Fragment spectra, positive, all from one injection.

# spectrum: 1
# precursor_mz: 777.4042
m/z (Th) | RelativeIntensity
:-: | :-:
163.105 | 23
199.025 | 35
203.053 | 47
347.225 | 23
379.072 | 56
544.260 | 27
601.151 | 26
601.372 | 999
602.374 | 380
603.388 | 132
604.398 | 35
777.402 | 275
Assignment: Tentative composition C39H62NaO14+. Confidence 0.54. RT 5.2 min.

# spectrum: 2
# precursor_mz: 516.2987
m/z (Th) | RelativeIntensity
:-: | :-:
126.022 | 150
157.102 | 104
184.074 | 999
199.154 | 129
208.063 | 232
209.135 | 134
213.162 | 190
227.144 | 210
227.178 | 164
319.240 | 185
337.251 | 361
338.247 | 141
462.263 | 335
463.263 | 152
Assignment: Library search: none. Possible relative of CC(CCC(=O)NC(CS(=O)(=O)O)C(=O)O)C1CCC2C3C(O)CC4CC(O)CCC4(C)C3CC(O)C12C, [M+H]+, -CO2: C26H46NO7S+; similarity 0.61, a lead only. Formula: undetermined. RT 5.4 min.

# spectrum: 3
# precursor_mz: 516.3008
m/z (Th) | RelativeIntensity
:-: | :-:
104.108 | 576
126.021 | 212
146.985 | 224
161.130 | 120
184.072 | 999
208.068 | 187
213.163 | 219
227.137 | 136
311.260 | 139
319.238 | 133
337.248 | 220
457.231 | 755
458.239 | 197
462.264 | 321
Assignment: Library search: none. Formula: undetermined. Losses from the precursor: C3H9N to 457.231. Small ions: 104.108 C5H14NO+. RT 5.6 min.

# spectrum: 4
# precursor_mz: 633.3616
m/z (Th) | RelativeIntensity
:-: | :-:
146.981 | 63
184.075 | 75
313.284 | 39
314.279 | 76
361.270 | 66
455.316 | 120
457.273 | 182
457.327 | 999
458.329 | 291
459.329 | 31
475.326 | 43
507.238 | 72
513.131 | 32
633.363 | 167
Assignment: Tentative composition C33H54NaO10+. This ion alone may not settle the call. Confidence 0.82. RT 5.7 min.

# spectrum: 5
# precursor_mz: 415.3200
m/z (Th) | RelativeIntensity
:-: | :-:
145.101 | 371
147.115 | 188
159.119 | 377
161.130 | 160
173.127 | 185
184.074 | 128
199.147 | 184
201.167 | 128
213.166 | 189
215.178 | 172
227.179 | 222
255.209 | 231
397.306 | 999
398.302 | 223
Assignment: [M+H-2H2O]+ of C27H46O5; probably trihydroxycholestanoic acid, CC(CCCC(C)C1CCC2C3C(O)CC4CC(O)CCC4(C)C3CC(O)C12C)C(=O)O or a near isomer. Class: Steroids and steroid derivatives. Confidence 0.80. RT 5.8 min.
Ranked candidates for C27H46O5 [M+H-2H2O]+: 0.20 trihydroxycholestanoic acid, CC(CCCC(C)C1CCC2C3C(O)CC4CC(O)CCC4(C)C3CC(O)C12C)C(=O)O; 0.06 CC(CCCC(C)C1CC(O)C2C3C(O)CC4CC(O)CCC4(C)C3CCC12C)C(=O)O; 0.04 CCC1C(O)C2C(CC(O)C3(C)C(C(C)CC(C)C(=O)O)CCC23)C2(C)CCC(O)CC12; 0.70 none of these

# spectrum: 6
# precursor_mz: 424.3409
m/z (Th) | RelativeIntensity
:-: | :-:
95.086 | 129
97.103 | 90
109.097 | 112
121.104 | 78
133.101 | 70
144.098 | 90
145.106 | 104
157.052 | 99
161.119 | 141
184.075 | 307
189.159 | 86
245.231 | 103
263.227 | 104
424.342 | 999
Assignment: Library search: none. Formula: undetermined. Small ions: 95.086 C7H11+. RT 5.8 min.

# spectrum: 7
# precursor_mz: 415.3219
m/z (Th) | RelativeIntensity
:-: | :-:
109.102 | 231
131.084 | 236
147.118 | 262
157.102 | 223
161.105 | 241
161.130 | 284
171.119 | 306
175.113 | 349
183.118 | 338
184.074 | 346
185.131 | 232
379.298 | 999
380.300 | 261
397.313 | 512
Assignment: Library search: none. Formula: undetermined. Losses from the precursor: H2O to 397.313, 2 H2O to 379.298. Small ions: 109.102 C8H13+. RT 6.1 min.

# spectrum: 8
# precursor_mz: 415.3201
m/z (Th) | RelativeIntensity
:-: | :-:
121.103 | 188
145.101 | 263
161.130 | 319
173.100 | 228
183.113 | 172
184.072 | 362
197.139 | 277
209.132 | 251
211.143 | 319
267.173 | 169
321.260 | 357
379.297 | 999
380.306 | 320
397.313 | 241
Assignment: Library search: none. Formula: undetermined. Losses from the precursor: H2O to 397.313, 2 H2O to 379.297. RT 6.1 min.

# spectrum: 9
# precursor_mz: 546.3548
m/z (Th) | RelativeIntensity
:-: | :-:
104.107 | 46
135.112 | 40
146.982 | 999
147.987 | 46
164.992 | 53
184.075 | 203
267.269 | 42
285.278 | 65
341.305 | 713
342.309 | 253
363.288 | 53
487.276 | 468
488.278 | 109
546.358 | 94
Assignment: Likely the lipid LPC 18:0 (C26H54NO7P, [M+Na]+). Confidence 0.76. RT 6.3 min.

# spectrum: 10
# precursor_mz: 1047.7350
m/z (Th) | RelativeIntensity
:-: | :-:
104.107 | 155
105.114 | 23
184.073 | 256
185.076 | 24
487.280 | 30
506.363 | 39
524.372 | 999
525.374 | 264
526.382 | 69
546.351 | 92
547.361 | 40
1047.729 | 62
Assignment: Ion formula C52H109N2O14P2+; adduct and structure open. Much of the strong signal is not assigned to this ion. RT 6.4 min.

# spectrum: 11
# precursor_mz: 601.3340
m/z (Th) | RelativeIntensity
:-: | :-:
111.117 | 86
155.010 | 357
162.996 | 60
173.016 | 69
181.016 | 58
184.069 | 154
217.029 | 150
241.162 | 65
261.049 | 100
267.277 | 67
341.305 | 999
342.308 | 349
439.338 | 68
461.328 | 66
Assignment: Likely the lipid LPI 18:0 (C27H53O12P, [M+H]+). Confidence 0.71. RT 6.7 min.

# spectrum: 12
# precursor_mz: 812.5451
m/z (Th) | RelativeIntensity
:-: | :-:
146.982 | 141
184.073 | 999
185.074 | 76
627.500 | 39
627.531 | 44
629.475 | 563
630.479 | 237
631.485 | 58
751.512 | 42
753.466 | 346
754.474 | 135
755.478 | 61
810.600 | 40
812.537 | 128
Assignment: Tentative composition C42H80NNaO10P+. Class: Glycerophospholipids. Confidence 0.62. RT 7.6 min.

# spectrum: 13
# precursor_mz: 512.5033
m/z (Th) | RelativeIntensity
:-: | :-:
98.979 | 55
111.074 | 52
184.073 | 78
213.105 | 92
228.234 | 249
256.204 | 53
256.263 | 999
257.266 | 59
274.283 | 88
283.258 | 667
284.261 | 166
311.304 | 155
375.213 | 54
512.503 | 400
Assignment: Ion formula C32H66NO3+; adduct and structure open. A better scan would help confirm this. Confidence 0.96. RT 7.6 min.

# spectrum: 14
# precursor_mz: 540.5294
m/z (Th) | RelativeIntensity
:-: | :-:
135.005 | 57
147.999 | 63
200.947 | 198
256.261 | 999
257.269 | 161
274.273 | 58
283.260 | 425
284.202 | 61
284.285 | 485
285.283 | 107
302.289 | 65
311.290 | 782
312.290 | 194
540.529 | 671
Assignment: Tentative composition C34H70NO3+. A better scan would help confirm this. RT 7.9 min.

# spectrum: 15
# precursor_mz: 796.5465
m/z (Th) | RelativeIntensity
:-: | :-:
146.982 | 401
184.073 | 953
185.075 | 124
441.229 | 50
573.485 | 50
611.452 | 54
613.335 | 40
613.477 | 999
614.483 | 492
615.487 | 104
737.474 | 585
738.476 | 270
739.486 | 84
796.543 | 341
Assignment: Tentative composition C42H80NNaO9P+. Confidence 0.64. RT 8.0 min.

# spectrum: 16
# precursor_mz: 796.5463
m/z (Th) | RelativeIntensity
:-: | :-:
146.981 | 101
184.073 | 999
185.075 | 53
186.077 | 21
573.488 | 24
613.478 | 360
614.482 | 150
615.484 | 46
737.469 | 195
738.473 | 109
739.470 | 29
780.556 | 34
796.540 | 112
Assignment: Tentative composition C42H80NNaO9P+. Class: Glycerophospholipids. Confidence 0.64. RT 8.1 min.

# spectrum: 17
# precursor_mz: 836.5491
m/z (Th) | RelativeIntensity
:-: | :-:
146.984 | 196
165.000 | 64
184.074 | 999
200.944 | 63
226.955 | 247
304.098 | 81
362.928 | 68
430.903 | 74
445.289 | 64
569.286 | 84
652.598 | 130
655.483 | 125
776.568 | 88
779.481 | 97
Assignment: A weak lead: PC 38:7;O2, C46H78NO10P, [M+H]+. A better scan would help confirm this. Confidence 0.58. RT 8.4 min.

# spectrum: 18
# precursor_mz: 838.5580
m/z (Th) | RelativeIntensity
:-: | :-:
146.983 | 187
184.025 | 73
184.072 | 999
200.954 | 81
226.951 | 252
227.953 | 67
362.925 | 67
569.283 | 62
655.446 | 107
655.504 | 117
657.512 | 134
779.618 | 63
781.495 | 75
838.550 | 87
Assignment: Ion C46H81NO10P+, likely [M+H]+ of C46H80NO10P; structure open. Class: Glycerophospholipids. Confidence 0.76. RT 8.4 min.

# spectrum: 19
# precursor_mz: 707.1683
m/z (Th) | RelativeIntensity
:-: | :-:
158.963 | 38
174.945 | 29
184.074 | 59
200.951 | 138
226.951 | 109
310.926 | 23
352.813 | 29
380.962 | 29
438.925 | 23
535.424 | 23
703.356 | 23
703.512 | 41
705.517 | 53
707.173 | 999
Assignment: Likely siloxane background ion. A better scan would help confirm this. Confidence 0.93. RT 8.6 min.

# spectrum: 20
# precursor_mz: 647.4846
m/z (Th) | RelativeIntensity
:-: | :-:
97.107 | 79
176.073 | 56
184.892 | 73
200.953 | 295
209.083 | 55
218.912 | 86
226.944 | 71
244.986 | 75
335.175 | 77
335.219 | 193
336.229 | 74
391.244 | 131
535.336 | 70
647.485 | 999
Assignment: Tentative composition C37H68NaO7+. A better scan would help confirm this. RT 8.6 min.

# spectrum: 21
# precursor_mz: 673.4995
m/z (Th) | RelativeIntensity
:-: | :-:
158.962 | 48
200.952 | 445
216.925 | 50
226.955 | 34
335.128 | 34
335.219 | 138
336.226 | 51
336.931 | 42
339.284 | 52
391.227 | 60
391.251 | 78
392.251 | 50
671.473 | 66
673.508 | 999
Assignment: Tentative composition C39H70NaO7+. This ion alone may not settle the call. RT 8.7 min.

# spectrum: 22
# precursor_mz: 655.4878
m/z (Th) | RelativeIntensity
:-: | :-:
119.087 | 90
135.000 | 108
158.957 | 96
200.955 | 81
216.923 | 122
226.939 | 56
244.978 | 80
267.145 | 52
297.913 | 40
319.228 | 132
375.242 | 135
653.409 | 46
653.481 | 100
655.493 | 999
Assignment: Tentative composition C39H68NaO6+. A better scan would help confirm this. RT 8.7 min.

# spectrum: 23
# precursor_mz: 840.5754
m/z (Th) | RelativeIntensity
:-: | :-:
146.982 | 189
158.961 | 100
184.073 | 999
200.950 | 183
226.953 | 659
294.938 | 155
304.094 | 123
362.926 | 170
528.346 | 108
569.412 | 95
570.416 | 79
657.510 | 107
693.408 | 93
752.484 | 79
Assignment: A weak lead: PC 38:4;O3, C46H84NO11P, [M+H-H2O]+. Much of the strong signal is not assigned to this ion. RT 8.9 min.

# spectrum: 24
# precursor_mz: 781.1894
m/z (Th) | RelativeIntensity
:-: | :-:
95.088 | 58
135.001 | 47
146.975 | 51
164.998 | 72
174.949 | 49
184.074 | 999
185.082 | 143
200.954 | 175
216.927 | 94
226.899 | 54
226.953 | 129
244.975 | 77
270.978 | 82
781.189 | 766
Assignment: Likely siloxane background ion. A better scan would help confirm this. Confidence 0.93. RT 8.9 min.

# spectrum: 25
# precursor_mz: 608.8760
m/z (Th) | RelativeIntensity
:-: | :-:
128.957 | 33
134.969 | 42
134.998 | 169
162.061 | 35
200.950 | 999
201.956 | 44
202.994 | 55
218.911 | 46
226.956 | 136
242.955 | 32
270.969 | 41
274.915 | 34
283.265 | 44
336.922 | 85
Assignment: Likely inorganic or metal-containing ion. Confidence 0.80. RT 8.9 min.

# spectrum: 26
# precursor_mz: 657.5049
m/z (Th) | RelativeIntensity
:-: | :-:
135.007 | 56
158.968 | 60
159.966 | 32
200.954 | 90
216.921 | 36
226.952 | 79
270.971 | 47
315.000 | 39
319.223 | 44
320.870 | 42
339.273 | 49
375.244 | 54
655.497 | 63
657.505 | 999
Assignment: Tentative composition C39H70NaO6+. A better scan would help confirm this. RT 9.0 min.

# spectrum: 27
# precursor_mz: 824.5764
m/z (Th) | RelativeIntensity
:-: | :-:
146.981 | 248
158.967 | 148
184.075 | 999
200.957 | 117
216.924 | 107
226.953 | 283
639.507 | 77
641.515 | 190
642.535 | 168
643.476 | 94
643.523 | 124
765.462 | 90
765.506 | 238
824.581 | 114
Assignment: Ion C46H83NO9P+, likely [M+H]+ of C46H82NO9P; structure open. Confidence 0.76. RT 9.0 min.

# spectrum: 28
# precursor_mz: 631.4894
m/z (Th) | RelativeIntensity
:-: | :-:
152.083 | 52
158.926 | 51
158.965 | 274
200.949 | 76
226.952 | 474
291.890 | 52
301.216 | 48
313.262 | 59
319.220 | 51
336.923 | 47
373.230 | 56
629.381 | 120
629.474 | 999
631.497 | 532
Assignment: Ion formula C37H68NaO6+; adduct and structure open. A better scan would help confirm this. RT 9.0 min.

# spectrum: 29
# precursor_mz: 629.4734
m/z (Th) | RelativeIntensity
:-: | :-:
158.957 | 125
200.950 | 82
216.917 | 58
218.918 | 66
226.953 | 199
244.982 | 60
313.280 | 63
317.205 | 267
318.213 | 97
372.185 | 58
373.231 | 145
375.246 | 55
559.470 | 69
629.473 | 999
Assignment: Tentative composition C37H66NaO6+. RT 9.1 min.

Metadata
Source given for the study: animalia
Mass spectrometer: maXis
Preparation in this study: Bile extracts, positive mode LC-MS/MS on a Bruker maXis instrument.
Material: bile
Method: positive mode LC-MS/MS, maXis
Title: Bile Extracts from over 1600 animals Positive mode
